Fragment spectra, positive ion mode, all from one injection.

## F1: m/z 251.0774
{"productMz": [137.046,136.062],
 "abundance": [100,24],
 "ann": ["C5H5N4O+ (C5H6O3 lost)",""]}
Call: Ion C10H11N4O4+, likely [M+H]+ of C10H10N4O4; structure open. A better scan would help confirm this. Observed at 1.6 min.
Possible structures for C10H10N4O4 [M+H]+ (probability): O=c1[nH]cnc2c1ncn2C1OC(CO)=CC1O, p=0.08; O=c1[nH]cnc2c1ncn2C1C=C(O)C(CO)O1 (in silico), p=0.04; none of these, p=0.88

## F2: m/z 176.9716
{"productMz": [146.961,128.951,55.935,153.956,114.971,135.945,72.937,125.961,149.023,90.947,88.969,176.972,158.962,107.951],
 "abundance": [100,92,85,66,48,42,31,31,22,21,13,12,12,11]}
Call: Reads as inorganic or metal-containing ion. Observed at 1.6 min.

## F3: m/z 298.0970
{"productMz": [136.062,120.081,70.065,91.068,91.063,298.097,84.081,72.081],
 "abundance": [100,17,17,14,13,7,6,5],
 "ann": ["C5H6N5+ (C6H10O3S lost)","","C4H8N+","","","C11H16N5O3S+ (precursor)","C5H10N+","C4H10N+"]}
Call: [M+H]+ of C11H15N5O3S; probably 5'-methylthioadenosine, CSCC1OC(n2cnc3c(N)ncnc32)C(O)C1O or a near isomer. Class: 5'-deoxyribonucleosides. Observed at 3.2 min.
Possible structures for C11H15N5O3S [M+H]+ (probability): 5'-methylthioadenosine, CSCC1OC(n2cnc3c(N)ncnc32)C(O)C1O, p=0.37; none of these, p=0.63

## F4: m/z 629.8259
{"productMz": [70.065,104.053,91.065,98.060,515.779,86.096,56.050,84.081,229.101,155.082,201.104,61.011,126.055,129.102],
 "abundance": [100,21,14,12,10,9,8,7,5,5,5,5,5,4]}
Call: Fragments with one fitting formula: 155.082 C7H11N2O2+, 98.060 C5H8NO+, 86.096 C5H12N+, 84.081 C5H10N+, 70.065 C4H8N+, 56.050 C3H6N+. Observed at 3.8 min.

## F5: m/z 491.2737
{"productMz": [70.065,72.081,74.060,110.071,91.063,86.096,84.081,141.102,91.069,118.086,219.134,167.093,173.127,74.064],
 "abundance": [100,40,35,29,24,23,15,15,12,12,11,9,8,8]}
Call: Fragments with one fitting formula: 141.102 C7H13N2O+, 118.086 C5H12NO2+, 110.071 C5H8N3+, 86.096 C5H12N+, 84.081 C5H10N+, 74.060 C3H8NO+, 72.081 C4H10N+, 70.065 C4H8N+. Observed at 3.8 min.

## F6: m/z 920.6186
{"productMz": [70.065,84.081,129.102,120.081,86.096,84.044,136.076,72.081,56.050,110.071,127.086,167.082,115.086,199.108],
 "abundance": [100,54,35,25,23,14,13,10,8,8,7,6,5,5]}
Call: Fragments with one fitting formula: 136.076 C8H10NO+, 110.071 C5H8N3+, 86.096 C5H12N+, 84.081 C5H10N+, 84.044 C4H6NO+, 72.081 C4H10N+, 70.065 C4H8N+, 56.050 C3H6N+. Observed at 4.5 min.

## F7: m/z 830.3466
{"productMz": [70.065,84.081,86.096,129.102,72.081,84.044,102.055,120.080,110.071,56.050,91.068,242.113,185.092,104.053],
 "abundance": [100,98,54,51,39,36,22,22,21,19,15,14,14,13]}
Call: Fragments with one fitting formula: 110.071 C5H8N3+, 102.055 C4H8NO2+, 86.096 C5H12N+, 84.081 C5H10N+, 84.044 C4H6NO+, 72.081 C4H10N+, 70.065 C4H8N+, 56.050 C3H6N+. Observed at 4.5 min.

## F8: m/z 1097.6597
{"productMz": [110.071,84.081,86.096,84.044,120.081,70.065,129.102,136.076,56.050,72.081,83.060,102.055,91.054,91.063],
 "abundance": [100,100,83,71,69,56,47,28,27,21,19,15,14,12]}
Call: Fragments with one fitting formula: 136.076 C8H10NO+, 110.071 C5H8N3+, 102.055 C4H8NO2+, 91.054 C7H7+, 86.096 C5H12N+, 84.081 C5H10N+, 84.044 C4H6NO+, 83.060 C4H7N2+, 72.081 C4H10N+, 70.065 C4H8N+, 56.050 C3H6N+. Observed at 4.8 min.

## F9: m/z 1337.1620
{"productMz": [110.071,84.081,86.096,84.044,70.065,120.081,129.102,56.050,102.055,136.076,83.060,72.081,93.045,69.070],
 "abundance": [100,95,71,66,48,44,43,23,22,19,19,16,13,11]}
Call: Fragments with one fitting formula: 136.076 C8H10NO+, 110.071 C5H8N3+, 102.055 C4H8NO2+, 93.045 C5H5N2+, 86.096 C5H12N+, 84.081 C5H10N+, 84.044 C4H6NO+, 83.060 C4H7N2+, 72.081 C4H10N+, 70.065 C4H8N+, 69.070 C5H9+, 56.050 C3H6N+. Observed at 4.8 min.

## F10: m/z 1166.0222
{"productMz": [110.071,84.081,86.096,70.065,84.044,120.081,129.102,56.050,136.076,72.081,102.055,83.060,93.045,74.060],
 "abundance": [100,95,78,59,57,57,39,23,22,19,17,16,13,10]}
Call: Fragments with one fitting formula: 136.076 C8H10NO+, 110.071 C5H8N3+, 102.055 C4H8NO2+, 93.045 C5H5N2+, 86.096 C5H12N+, 84.081 C5H10N+, 84.044 C4H6NO+, 83.060 C4H7N2+, 74.060 C3H8NO+, 72.081 C4H10N+, 70.065 C4H8N+, 56.050 C3H6N+. Observed at 4.8 min.

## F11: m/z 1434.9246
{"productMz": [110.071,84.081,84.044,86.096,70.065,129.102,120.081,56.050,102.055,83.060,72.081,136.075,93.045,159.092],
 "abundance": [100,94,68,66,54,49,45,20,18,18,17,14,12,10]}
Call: Fragments with one fitting formula: 159.092 C10H11N2+, 136.075 C8H10NO+, 110.071 C5H8N3+, 102.055 C4H8NO2+, 93.045 C5H5N2+, 86.096 C5H12N+, 84.081 C5H10N+, 84.044 C4H6NO+, 83.060 C4H7N2+, 72.081 C4H10N+, 70.065 C4H8N+, 56.050 C3H6N+. Observed at 4.8 min.

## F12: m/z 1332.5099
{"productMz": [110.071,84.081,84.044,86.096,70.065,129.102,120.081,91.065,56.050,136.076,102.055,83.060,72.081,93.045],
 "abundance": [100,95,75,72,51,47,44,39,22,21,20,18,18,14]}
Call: Fragments with one fitting formula: 136.076 C8H10NO+, 110.071 C5H8N3+, 102.055 C4H8NO2+, 93.045 C5H5N2+, 86.096 C5H12N+, 84.081 C5H10N+, 84.044 C4H6NO+, 83.060 C4H7N2+, 72.081 C4H10N+, 70.065 C4H8N+, 56.050 C3H6N+. Observed at 4.8 min.

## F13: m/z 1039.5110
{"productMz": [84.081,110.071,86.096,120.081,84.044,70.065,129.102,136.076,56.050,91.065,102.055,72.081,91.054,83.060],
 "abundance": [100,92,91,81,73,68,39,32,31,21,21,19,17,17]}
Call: Fragments with one fitting formula: 136.076 C8H10NO+, 110.071 C5H8N3+, 102.055 C4H8NO2+, 91.054 C7H7+, 86.096 C5H12N+, 84.081 C5H10N+, 84.044 C4H6NO+, 83.060 C4H7N2+, 72.081 C4H10N+, 70.065 C4H8N+, 56.050 C3H6N+. Observed at 4.8 min.

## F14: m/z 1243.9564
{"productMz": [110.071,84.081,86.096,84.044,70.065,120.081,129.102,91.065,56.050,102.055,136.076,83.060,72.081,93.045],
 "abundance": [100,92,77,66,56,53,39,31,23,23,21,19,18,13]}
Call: Fragments with one fitting formula: 136.076 C8H10NO+, 110.071 C5H8N3+, 102.055 C4H8NO2+, 93.045 C5H5N2+, 86.096 C5H12N+, 84.081 C5H10N+, 84.044 C4H6NO+, 83.060 C4H7N2+, 72.081 C4H10N+, 70.065 C4H8N+, 56.050 C3H6N+. Observed at 4.8 min.

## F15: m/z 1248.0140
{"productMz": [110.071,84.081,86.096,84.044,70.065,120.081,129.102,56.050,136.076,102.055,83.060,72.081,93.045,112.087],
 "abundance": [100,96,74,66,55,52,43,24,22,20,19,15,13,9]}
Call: Fragments with one fitting formula: 136.076 C8H10NO+, 112.087 C5H10N3+, 110.071 C5H8N3+, 102.055 C4H8NO2+, 93.045 C5H5N2+, 86.096 C5H12N+, 84.081 C5H10N+, 84.044 C4H6NO+, 83.060 C4H7N2+, 72.081 C4H10N+, 70.065 C4H8N+, 56.050 C3H6N+. Observed at 4.8 min.

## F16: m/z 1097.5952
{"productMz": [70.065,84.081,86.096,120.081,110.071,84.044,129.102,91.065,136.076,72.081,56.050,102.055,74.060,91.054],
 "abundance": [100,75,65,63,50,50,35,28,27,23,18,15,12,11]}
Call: Fragments with one fitting formula: 136.076 C8H10NO+, 110.071 C5H8N3+, 102.055 C4H8NO2+, 91.054 C7H7+, 86.096 C5H12N+, 84.081 C5H10N+, 84.044 C4H6NO+, 74.060 C3H8NO+, 72.081 C4H10N+, 70.065 C4H8N+, 56.050 C3H6N+. Observed at 4.8 min.

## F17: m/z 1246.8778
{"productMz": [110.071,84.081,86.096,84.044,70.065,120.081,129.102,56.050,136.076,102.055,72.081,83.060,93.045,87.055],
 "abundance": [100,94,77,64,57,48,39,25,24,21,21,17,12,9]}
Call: Fragments with one fitting formula: 136.076 C8H10NO+, 110.071 C5H8N3+, 102.055 C4H8NO2+, 93.045 C5H5N2+, 87.055 C3H7N2O+, 86.096 C5H12N+, 84.081 C5H10N+, 84.044 C4H6NO+, 83.060 C4H7N2+, 72.081 C4H10N+, 70.065 C4H8N+, 56.050 C3H6N+. Observed at 4.8 min.

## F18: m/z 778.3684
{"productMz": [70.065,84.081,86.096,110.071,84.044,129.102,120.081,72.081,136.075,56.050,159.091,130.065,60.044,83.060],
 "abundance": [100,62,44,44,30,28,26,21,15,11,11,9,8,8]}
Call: Fragments with one fitting formula: 159.091 C10H11N2+, 136.075 C8H10NO+, 130.065 C9H8N+, 110.071 C5H8N3+, 86.096 C5H12N+, 84.081 C5H10N+, 84.044 C4H6NO+, 83.060 C4H7N2+, 72.081 C4H10N+, 70.065 C4H8N+, 60.044 C2H6NO+, 56.050 C3H6N+. Observed at 4.9 min.

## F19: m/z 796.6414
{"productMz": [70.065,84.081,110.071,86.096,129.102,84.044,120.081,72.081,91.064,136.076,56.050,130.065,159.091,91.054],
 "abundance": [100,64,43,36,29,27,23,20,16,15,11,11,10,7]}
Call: Fragments with one fitting formula: 159.091 C10H11N2+, 136.076 C8H10NO+, 130.065 C9H8N+, 110.071 C5H8N3+, 91.054 C7H7+, 86.096 C5H12N+, 84.081 C5H10N+, 84.044 C4H6NO+, 72.081 C4H10N+, 70.065 C4H8N+, 56.050 C3H6N+. Observed at 4.9 min.

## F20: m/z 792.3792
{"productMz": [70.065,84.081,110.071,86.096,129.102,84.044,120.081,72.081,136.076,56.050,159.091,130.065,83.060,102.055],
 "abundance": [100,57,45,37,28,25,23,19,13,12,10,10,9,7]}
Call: Fragments with one fitting formula: 159.091 C10H11N2+, 136.076 C8H10NO+, 130.065 C9H8N+, 110.071 C5H8N3+, 102.055 C4H8NO2+, 86.096 C5H12N+, 84.081 C5H10N+, 84.044 C4H6NO+, 83.060 C4H7N2+, 72.081 C4H10N+, 70.065 C4H8N+, 56.050 C3H6N+. Observed at 4.9 min.

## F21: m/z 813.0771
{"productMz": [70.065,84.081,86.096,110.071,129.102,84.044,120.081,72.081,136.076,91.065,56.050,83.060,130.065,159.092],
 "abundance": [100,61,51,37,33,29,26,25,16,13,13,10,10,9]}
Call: Fragments with one fitting formula: 159.092 C10H11N2+, 136.076 C8H10NO+, 130.065 C9H8N+, 110.071 C5H8N3+, 86.096 C5H12N+, 84.081 C5H10N+, 84.044 C4H6NO+, 83.060 C4H7N2+, 72.081 C4H10N+, 70.065 C4H8N+, 56.050 C3H6N+. Observed at 4.9 min.

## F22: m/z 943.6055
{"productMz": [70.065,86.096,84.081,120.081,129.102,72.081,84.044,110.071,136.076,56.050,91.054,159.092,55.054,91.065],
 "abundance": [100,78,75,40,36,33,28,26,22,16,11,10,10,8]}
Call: Fragments with one fitting formula: 159.092 C10H11N2+, 136.076 C8H10NO+, 110.071 C5H8N3+, 91.054 C7H7+, 86.096 C5H12N+, 84.081 C5H10N+, 84.044 C4H6NO+, 72.081 C4H10N+, 70.065 C4H8N+, 56.050 C3H6N+, 55.054 C4H7+. Observed at 4.9 min.

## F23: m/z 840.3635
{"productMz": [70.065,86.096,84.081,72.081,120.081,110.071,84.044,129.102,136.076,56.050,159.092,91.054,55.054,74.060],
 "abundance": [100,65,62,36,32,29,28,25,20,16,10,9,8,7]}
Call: Fragments with one fitting formula: 159.092 C10H11N2+, 136.076 C8H10NO+, 110.071 C5H8N3+, 91.054 C7H7+, 86.096 C5H12N+, 84.081 C5H10N+, 84.044 C4H6NO+, 74.060 C3H8NO+, 72.081 C4H10N+, 70.065 C4H8N+, 56.050 C3H6N+, 55.054 C4H7+. Observed at 4.9 min.

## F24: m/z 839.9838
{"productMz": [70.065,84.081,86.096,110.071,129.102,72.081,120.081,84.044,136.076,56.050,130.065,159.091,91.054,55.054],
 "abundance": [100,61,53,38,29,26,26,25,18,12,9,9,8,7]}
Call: Fragments with one fitting formula: 159.091 C10H11N2+, 136.076 C8H10NO+, 130.065 C9H8N+, 110.071 C5H8N3+, 91.054 C7H7+, 86.096 C5H12N+, 84.081 C5H10N+, 84.044 C4H6NO+, 72.081 C4H10N+, 70.065 C4H8N+, 56.050 C3H6N+, 55.054 C4H7+. Observed at 4.9 min.

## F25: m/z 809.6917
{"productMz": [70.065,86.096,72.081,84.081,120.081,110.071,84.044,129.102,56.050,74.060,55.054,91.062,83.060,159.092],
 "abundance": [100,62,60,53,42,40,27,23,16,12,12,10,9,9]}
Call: Fragments with one fitting formula: 159.092 C10H11N2+, 110.071 C5H8N3+, 86.096 C5H12N+, 84.081 C5H10N+, 84.044 C4H6NO+, 83.060 C4H7N2+, 74.060 C3H8NO+, 72.081 C4H10N+, 70.065 C4H8N+, 56.050 C3H6N+, 55.054 C4H7+. Observed at 4.9 min.

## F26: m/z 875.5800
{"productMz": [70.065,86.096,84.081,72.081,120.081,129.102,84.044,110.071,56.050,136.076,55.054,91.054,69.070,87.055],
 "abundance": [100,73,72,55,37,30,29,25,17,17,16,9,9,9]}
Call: Fragments with one fitting formula: 136.076 C8H10NO+, 110.071 C5H8N3+, 91.054 C7H7+, 87.055 C3H7N2O+, 86.096 C5H12N+, 84.081 C5H10N+, 84.044 C4H6NO+, 72.081 C4H10N+, 70.065 C4H8N+, 69.070 C5H9+, 56.050 C3H6N+, 55.054 C4H7+. Observed at 4.9 min.

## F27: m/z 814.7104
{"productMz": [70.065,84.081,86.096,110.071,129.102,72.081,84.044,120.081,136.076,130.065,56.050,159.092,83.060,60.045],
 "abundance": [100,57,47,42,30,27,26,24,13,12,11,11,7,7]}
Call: Fragments with one fitting formula: 159.092 C10H11N2+, 136.076 C8H10NO+, 130.065 C9H8N+, 110.071 C5H8N3+, 86.096 C5H12N+, 84.081 C5H10N+, 84.044 C4H6NO+, 83.060 C4H7N2+, 72.081 C4H10N+, 70.065 C4H8N+, 60.045 C2H6NO+, 56.050 C3H6N+. Observed at 4.9 min.

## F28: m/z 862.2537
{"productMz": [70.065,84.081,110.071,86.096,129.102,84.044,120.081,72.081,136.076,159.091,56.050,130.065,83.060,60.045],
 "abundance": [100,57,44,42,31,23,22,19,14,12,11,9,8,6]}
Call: Fragments with one fitting formula: 159.091 C10H11N2+, 136.076 C8H10NO+, 130.065 C9H8N+, 110.071 C5H8N3+, 86.096 C5H12N+, 84.081 C5H10N+, 84.044 C4H6NO+, 83.060 C4H7N2+, 72.081 C4H10N+, 70.065 C4H8N+, 60.045 C2H6NO+, 56.050 C3H6N+. Observed at 4.9 min.

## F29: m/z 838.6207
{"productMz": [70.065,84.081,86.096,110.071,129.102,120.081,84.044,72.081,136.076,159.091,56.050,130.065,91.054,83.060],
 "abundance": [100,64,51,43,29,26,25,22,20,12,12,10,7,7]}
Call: Fragments with one fitting formula: 159.091 C10H11N2+, 136.076 C8H10NO+, 130.065 C9H8N+, 110.071 C5H8N3+, 91.054 C7H7+, 86.096 C5H12N+, 84.081 C5H10N+, 84.044 C4H6NO+, 83.060 C4H7N2+, 72.081 C4H10N+, 70.065 C4H8N+, 56.050 C3H6N+. Observed at 4.9 min.

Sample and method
Sample origin: Mus musculus
MS platform: Q Exactive
Sample: extract: 70% methanol; genotype: wild type; material: liver
Project: BAAT knockout mouse metabolome
